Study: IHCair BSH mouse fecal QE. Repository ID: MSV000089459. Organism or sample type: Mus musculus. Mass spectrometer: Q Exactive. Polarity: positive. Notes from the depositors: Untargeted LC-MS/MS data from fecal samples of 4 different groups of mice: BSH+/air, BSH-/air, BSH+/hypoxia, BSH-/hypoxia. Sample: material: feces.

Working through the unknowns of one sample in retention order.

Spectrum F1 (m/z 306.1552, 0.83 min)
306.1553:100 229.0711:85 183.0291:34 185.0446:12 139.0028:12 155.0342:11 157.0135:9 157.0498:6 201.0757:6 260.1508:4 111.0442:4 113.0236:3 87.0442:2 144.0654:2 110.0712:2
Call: Ion formula probably C13H24NO7+. Estimated probability 0.71.
Annotated peaks: m/z 111.0442 C6H7O2+ | m/z 113.0236 C5H5O3+ | m/z 155.0342 C7H7O4+ | m/z 157.0135 C6H5O5+ | m/z 157.0498 C7H9O4+ | m/z 201.0757 C9H13O5+ | m/z 229.0711 C10H13O6+ (C3H11NO lost) | m/z 306.1553 C13H24NO7+ (precursor)

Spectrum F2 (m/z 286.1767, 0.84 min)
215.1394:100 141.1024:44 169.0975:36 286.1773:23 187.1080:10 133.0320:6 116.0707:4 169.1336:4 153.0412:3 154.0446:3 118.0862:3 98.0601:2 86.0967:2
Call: Tentatively Ala-Pro-Val, CC(N)C(=O)N1CCCC1C(=O)NC(C(=O)O)C(C)C or a related isomer (C13H23N3O4, [M+H]+). Class: Carboxylic acids and derivatives. Estimated probability 0.68.
Annotated peaks: m/z 141.1024 C7H13N2O+ | m/z 169.0975 C8H13N2O2+ | m/z 187.1080 C8H15N2O3+ (C5H9NO lost) | m/z 215.1394 C10H19N2O3+ (C3H5NO lost) | m/z 286.1773 C13H24N3O4+ (precursor)
Chance of each structure for C13H23N3O4 [M+H]+: Ala-Pro-Val, CC(N)C(=O)N1CCCC1C(=O)NC(C(=O)O)C(C)C (68%) | none of these (32%)

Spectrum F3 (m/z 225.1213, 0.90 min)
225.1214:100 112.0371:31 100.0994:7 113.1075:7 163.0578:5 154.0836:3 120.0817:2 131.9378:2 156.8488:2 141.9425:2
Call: Likely formula C9H18N2O3 ([M+Na]+, ion C9H18N2NaO3+). Class: Carboxylic acids and derivatives. A better scan would help confirm this. Estimated probability 0.72.
Annotated peaks: m/z 112.0371 C3H7NNaO2+ | m/z 113.1075 C6H13N2+ | m/z 120.0817 C8H10N+ | m/z 154.0836 C6H13NNaO2+ (C3H5NO lost) | m/z 225.1214 C9H18N2NaO3+ (precursor)
Chance of each structure for C9H18N2O3 [M+Na]+: Leu-ala, CC(C)CC(N)C(=O)NC(C)C(=O)O (16%) | Ala-Leu, CC(C)CC(NC(=O)C(C)N)C(=O)O (4%) | none of these (80%)
